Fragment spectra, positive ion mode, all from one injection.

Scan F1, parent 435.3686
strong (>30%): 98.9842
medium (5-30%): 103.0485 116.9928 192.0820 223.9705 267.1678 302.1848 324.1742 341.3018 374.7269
Tentative composition C24H51O6+. A better scan would help confirm this. Much of the strong signal is not assigned to this ion. Retention time: 7.4 min.

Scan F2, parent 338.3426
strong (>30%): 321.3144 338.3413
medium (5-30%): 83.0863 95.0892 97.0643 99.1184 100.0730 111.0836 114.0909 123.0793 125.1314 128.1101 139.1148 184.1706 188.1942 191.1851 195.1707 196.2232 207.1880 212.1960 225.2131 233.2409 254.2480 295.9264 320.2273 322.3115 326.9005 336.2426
Likely formula C22H43NO ([M+H]+, ion C22H44NO+). Retention time: 7.6 min.

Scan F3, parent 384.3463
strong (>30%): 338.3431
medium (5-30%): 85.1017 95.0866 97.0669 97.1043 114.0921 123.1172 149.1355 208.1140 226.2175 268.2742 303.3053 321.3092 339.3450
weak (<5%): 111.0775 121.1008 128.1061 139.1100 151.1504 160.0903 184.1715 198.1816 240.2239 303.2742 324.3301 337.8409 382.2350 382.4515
Likely formula C23H45NO3 ([M+H]+, ion C23H46NO3+). Retention time: 7.6 min.
Assigned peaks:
  338.3431: C22H44NO+ (loss of CH2O2)
  303.3053: C22H39+ (loss of CH7NO3)
  226.2175: C14H28NO+
  123.1172: C9H15+
  121.1008: C9H13+
  114.0921: C6H12NO+
  85.1017: C6H13+

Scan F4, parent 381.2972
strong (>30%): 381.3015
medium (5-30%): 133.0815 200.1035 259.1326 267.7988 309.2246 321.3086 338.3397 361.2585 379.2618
Tentative composition C23H41O4+. A better scan would help confirm this. Retention time: 7.7 min.

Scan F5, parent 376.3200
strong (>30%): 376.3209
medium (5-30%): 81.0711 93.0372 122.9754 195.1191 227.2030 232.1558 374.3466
Tentative composition C24H42NO2+. Retention time: 7.8 min.

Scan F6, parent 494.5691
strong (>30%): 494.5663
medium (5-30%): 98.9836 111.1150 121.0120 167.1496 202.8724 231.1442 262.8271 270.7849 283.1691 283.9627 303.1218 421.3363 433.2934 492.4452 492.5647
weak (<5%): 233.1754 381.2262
Tentative composition C34H72N+. A better scan would help confirm this. Retention time: 7.9 min.

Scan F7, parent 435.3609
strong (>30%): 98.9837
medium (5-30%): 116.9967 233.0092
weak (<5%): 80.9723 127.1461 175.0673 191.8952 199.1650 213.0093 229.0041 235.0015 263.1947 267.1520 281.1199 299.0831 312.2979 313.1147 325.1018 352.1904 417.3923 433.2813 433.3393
[M+H]+ of C24H51O4P; probably Tris(2-ethylhexyl)phosphate, CCCCC(CC)COP(=O)(OCC(CC)CCCC)OCC(CC)CCCC or a near isomer. Likely class: Organic phosphoric acids and derivatives. Retention time: 7.9 min.
Assigned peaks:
  98.9837: H4O4P+
Structure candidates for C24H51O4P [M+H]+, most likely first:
  Tris(2-ethylhexyl)phosphate, CCCCC(CC)COP(=O)(OCC(CC)CCCC)OCC(CC)CCCC (0.43)
  not listed (0.57)

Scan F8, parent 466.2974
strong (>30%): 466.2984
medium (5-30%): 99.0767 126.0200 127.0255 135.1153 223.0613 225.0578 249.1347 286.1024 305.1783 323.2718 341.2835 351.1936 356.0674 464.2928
Tentative composition C26H44NO4S+. Retention time: 7.9 min.

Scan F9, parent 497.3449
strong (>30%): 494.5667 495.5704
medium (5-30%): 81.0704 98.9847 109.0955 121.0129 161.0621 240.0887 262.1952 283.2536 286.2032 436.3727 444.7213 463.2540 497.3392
Tentative composition C28H49O7+. A better scan would help confirm this. Much of the strong signal is not assigned to this ion. Retention time: 8.0 min.

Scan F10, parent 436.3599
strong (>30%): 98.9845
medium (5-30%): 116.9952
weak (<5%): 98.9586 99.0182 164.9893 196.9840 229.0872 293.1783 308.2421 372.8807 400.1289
Tentative composition C24H52O4P+. What was isolated is the M+1 isotope of that ion. Retention time: 8.0 min.

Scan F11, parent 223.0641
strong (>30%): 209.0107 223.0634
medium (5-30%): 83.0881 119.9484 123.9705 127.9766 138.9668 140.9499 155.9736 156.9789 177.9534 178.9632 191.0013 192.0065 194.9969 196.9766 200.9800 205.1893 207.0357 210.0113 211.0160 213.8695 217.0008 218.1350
Tentative composition C9H19S3+. A better scan would help confirm this. Much of the strong signal is not assigned to this ion. Retention time: 8.1 min.

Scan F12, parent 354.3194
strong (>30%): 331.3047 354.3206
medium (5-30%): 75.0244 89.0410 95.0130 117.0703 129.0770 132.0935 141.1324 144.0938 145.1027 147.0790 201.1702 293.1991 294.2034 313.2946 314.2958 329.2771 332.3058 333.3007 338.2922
Low-mass fragments fit 117.0703 C9H9+, 95.0130 C5H3O2+. Retention time: 8.2 min.

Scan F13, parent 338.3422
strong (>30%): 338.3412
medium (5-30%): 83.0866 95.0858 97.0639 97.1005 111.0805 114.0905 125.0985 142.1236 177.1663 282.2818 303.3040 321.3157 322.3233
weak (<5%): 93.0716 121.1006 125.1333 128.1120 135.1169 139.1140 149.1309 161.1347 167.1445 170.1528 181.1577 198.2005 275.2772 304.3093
A weak lead: FA 22:1 amide, C22H43NO, [M+H]+. Retention time: 8.3 min.

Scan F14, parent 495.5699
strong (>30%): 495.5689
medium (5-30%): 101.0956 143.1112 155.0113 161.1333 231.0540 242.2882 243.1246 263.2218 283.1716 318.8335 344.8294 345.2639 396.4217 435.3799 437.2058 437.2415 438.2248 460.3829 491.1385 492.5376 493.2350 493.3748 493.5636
Tentative composition C34H72N+. What was isolated is the M+1 isotope of that ion. Retention time: 8.5 min.

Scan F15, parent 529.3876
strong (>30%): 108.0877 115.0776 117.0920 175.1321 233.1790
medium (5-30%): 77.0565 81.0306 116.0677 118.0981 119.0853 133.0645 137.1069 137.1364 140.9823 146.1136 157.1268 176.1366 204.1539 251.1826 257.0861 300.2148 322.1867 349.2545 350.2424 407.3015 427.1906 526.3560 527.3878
Tentative composition C33H53O5+. A better scan would help confirm this. Much of the strong signal is not assigned to this ion. Retention time: 8.6 min.

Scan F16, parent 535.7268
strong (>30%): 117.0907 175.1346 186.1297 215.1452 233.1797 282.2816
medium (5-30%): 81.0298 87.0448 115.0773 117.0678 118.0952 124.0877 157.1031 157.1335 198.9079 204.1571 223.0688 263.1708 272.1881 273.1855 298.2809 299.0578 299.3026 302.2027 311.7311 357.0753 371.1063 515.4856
Low-mass fragments fit 157.1335 C8H17N2O+, 87.0448 C4H7O2+. Retention time: 8.6 min.

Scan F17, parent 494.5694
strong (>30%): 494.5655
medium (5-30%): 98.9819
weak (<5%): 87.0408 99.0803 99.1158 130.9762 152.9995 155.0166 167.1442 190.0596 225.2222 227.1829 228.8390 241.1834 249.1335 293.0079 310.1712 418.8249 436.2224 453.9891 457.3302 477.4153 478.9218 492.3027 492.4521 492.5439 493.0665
Tentative composition C34H72N+. A better scan would help confirm this. Retention time: 8.7 min.

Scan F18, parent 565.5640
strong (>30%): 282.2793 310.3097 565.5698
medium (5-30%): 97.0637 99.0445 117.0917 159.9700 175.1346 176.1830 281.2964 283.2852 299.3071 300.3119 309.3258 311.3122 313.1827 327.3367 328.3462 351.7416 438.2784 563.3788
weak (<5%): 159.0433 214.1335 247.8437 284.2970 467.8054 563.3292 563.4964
Low-mass fragments fit 117.0917 C6H13O2+, 99.0445 C5H7O2+. Retention time: 8.8 min.

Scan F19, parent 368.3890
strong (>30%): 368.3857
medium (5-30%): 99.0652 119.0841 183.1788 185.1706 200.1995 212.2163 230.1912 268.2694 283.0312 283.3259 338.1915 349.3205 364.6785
Tentative composition C24H50NO+. A better scan would help confirm this. Retention time: 8.8 min.

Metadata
MS platform: maXis
Study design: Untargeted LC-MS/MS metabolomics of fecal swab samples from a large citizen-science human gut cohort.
Run details: run type: blank
Data set: AmericanGut3K dataset
